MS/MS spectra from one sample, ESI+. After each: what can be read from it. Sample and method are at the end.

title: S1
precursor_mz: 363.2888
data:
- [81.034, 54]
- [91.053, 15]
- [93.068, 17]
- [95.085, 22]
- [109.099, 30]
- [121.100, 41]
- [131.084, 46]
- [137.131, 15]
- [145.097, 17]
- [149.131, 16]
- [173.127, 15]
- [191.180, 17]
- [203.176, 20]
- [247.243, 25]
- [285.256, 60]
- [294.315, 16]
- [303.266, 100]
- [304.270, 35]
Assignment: Best ion formula, uncertain: C23H39O3+. Retention 441 s.
Annotated peaks: 81.034 C5H5O+ | 91.053 C7H7+ | 93.068 C7H9+ | 95.085 C7H11+ | 121.100 C9H13+ | 131.084 C10H11+ | 137.131 C10H17+ | 149.131 C11H17+ | 191.180 C14H23+ (C9H16O3 lost) | 285.256 C21H33+ (C2H6O3 lost) | 303.266 C21H35O+ (C2H4O2 lost)
Ranked candidates for C23H38O3 [M+H]+: 0.14 CCC1(C)C(C(C)=O)CCC1C1CCC2CC(OC(C)=O)CCC2(C)C1 | 0.10 CC(=O)OC1CC2C3CCC4CCCCC4(C)C3CCC2(C)C1C(C)O | 0.05 CC(=O)OCCC1(O)CCC2C3CCC4CCCCC4(C)C3CCC21C | 0.71 other

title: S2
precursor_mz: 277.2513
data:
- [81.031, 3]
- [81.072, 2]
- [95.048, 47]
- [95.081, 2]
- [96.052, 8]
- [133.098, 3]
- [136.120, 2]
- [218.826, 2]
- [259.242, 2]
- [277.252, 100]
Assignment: Ion formula C19H33O+; adduct and structure open. A better scan would help confirm this. Retention 441 s.
Annotated peaks: 95.048 C6H7O+ (C13H26 lost) | 259.242 C19H31+ (H2O lost) | 277.252 precursor
Ranked candidates for C19H32O [M+H]+: 0.12 10-methyldodecoxybenzene, CCC(C)CCCCCCCCCOc1ccccc1 | 0.03 1-decoxy-4-propan-2-ylbenzene, CCCCCCCCCCOc1ccc(C(C)C)cc1 | 0.85 other

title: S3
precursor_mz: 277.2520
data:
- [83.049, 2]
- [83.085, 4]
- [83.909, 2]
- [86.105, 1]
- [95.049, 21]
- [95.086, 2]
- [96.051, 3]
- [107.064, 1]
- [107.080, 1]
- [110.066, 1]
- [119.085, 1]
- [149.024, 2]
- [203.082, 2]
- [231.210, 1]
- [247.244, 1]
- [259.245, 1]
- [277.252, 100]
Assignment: Best ion formula, uncertain: C19H33O+. Retention 443 s.
Annotated peaks: 83.049 C5H7O+ (C14H26 lost) | 83.085 C6H11+ (C13H22O lost) | 95.049 C6H7O+ (C13H26 lost) | 95.086 C7H11+ (C12H22O lost) | 119.085 C9H11+ (C10H22O lost) | 231.210 C17H27+ (C2H6O lost) | 277.252 precursor

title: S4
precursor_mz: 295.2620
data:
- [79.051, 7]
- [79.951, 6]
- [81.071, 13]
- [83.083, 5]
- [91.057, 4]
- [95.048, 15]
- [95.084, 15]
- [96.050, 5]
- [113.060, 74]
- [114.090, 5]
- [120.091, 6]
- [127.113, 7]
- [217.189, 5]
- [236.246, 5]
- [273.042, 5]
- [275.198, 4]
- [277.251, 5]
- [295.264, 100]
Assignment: Ion formula C19H35O2+; adduct and structure open. A better scan would help confirm this. Retention 443 s.
Annotated peaks: 81.071 C6H9+ | 95.048 C6H7O+ | 95.084 C7H11+ | 113.060 C6H9O2+ (C13H26 lost) | 277.251 C19H33O+ (H2O lost) | 295.264 precursor

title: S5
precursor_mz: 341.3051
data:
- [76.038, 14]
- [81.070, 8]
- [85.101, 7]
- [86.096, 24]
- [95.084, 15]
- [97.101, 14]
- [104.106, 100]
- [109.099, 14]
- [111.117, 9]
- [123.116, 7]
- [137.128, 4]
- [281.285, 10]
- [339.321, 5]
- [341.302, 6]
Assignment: Precursor loses C2H4O2 to 281.285. Low-mass fragments fit 123.116 C9H15+, 111.117 C8H15+, 104.106 C5H14NO+, 97.101 C7H13+, 86.096 C5H12N+, 85.101 C6H13+, 81.070 C6H9+, 76.038 C2H6NO2+. Often a marker: 104.106 (choline), 86.096 (leucine or isoleucine immonium); isomers are possible. Retention 443 s.

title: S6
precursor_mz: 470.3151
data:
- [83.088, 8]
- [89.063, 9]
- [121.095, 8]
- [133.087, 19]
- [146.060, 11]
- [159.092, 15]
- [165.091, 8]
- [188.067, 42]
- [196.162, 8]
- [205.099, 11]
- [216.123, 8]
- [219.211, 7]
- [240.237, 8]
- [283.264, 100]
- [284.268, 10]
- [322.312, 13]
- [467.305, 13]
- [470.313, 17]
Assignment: Best ion formula, uncertain: C25H44NO7+. A better scan would help confirm this. Retention 443 s.

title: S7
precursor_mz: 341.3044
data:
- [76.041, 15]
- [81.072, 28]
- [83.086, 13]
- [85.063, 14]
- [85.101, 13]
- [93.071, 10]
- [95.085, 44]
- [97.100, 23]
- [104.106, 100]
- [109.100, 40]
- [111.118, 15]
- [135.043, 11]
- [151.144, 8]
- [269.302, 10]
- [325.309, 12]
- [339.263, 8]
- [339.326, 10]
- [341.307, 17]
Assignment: Best ion formula, uncertain: C21H41O3+. Retention 444 s.

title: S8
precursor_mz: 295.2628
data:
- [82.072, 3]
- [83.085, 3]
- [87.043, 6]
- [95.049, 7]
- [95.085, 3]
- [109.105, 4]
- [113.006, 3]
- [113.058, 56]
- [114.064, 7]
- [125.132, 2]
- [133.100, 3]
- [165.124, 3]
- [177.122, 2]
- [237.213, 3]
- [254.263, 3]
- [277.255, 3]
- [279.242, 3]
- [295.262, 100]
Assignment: Ion formula C19H35O2+; adduct and structure open. A better scan would help confirm this. Retention 445 s.
Annotated peaks: 83.085 C6H11+ | 87.043 C4H7O2+ | 95.049 C6H7O+ | 95.085 C7H11+ | 113.058 C6H9O2+ (C13H26 lost) | 125.132 C9H17+ (C10H18O2 lost) | 133.100 C10H13+ (C9H22O2 lost) | 295.262 precursor

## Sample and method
Source: Homo sapiens
Acquired on: maXis impact HD
Study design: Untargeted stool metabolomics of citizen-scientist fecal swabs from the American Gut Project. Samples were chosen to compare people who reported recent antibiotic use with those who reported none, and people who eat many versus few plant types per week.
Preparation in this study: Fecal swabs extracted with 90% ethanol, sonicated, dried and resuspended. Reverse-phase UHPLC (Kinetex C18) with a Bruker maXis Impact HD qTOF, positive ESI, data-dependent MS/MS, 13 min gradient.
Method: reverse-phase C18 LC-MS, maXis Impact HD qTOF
Material: stool (fecal swab)
Extract: 90% ethanol-water
Title: American Gut Phase 1 - Metabolomics
